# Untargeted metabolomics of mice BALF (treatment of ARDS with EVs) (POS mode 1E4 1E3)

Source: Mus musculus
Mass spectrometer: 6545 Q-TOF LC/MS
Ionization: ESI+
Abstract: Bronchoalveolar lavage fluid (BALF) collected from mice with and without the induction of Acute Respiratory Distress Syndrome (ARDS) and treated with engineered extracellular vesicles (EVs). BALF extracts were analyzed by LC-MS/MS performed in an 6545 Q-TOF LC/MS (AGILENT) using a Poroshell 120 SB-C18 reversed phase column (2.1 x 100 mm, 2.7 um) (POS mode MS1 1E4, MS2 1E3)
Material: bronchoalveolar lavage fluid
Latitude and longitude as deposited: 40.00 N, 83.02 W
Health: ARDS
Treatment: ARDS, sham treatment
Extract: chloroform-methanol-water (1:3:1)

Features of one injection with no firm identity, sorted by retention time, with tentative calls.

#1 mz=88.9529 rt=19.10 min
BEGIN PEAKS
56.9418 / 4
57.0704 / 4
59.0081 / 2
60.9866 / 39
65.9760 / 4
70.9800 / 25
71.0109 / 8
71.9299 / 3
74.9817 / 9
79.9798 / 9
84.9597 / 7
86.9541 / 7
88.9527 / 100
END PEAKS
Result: Reads as inorganic or metal-containing ion. Confidence 0.80.

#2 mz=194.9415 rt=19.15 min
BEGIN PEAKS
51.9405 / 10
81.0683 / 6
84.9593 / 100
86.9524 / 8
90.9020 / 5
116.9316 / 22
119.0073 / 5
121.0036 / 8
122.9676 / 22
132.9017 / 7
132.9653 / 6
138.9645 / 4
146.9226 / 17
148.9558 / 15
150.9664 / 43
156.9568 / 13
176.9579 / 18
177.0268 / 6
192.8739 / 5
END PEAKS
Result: Reads as inorganic or metal-containing ion. Confidence 0.65.

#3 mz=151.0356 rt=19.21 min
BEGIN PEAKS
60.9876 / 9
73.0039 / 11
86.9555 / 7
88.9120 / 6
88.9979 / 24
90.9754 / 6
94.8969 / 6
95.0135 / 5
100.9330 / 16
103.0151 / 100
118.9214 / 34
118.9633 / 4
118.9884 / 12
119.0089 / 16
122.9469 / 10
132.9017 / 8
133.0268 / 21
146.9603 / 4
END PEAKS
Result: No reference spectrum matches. No formula scored well. Losses from the precursor: CH4O to 119.0089.

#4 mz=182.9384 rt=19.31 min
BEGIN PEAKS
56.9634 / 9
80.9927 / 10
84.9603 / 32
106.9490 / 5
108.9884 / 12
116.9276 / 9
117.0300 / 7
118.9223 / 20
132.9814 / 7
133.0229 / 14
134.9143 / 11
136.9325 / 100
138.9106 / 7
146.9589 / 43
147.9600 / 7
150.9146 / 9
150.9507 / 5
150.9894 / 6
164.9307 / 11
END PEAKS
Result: Reads as inorganic or metal-containing ion. Confidence 0.80.

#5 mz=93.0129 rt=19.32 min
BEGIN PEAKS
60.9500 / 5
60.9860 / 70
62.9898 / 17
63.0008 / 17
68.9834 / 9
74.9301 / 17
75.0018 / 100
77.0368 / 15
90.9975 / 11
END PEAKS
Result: CH5N2OS+; most likely CH4N2OS as [M+H]+. No structure assigned. Confidence 0.83.
Structure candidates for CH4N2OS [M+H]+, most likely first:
hydroxythiourea, NC(=S)NO (0.11)
diazenyl-methyl-oxidosulfanium, C[S+]([O-])N=N (0.07)
hydroxy (1E)-N-aminomethanimidothioate, NN=CSO (0.04)
hydroxy carbamimidothioate, N=C(N)SO (0.03)
methoxysulfanyldiazene, COSN=N (0.03)
other (0.72)

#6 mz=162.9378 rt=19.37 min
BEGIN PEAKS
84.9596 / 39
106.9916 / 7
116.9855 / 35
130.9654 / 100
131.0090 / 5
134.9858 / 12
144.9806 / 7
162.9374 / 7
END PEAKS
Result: Reads as inorganic or metal-containing ion. Confidence 0.80.

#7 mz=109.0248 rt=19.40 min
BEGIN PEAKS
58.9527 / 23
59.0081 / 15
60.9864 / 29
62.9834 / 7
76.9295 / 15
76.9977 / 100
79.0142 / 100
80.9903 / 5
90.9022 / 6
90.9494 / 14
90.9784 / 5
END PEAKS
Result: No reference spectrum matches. No formula scored well. Losses from the precursor: CH2O to 79.0142, CH4O to 76.9977.

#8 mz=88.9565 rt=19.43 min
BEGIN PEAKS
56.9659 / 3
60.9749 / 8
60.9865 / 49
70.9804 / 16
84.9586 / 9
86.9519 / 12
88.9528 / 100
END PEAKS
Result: Reads as inorganic or metal-containing ion. Confidence 0.80.

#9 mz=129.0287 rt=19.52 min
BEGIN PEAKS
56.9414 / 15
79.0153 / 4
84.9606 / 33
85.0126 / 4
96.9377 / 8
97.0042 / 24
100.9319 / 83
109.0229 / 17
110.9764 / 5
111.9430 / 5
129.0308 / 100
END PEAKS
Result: Reads as inorganic or metal-containing ion. Confidence 0.80.

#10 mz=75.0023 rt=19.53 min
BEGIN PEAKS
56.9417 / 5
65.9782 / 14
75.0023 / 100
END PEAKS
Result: Reads as inorganic or metal-containing ion. A better scan would help confirm this. Confidence 0.78.

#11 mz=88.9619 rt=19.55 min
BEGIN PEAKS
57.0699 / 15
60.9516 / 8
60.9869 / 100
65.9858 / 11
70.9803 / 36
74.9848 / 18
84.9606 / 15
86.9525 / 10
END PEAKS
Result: Reads as inorganic or metal-containing ion. Confidence 0.80.

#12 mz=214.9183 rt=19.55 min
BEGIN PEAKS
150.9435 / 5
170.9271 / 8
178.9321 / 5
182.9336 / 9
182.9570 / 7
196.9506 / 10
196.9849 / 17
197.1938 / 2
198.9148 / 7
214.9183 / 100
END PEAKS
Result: Reads as inorganic or metal-containing ion. Confidence 0.65.

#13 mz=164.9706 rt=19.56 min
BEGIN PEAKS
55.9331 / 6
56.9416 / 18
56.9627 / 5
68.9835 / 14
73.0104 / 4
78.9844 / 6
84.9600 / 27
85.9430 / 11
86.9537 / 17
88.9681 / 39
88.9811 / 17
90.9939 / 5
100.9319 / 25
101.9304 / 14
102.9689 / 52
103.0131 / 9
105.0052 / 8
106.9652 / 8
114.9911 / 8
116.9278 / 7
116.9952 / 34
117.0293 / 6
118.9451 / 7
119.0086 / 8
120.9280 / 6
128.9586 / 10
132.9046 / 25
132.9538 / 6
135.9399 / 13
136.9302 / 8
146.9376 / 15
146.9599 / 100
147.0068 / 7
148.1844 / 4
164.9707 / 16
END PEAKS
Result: Tentative composition C3H2ClN2O4+. Some main peaks are unassigned, so the spectrum may be mixed.

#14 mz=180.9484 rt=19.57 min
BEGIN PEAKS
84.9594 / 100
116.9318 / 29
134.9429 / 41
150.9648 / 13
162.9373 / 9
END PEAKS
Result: Reads as inorganic or metal-containing ion. Confidence 0.80.

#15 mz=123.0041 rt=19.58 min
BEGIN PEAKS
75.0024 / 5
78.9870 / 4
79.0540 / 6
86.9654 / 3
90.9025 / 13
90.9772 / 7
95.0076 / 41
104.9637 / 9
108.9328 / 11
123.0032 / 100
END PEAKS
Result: Reads as inorganic or metal-containing ion. A better scan would help confirm this. Confidence 0.78.
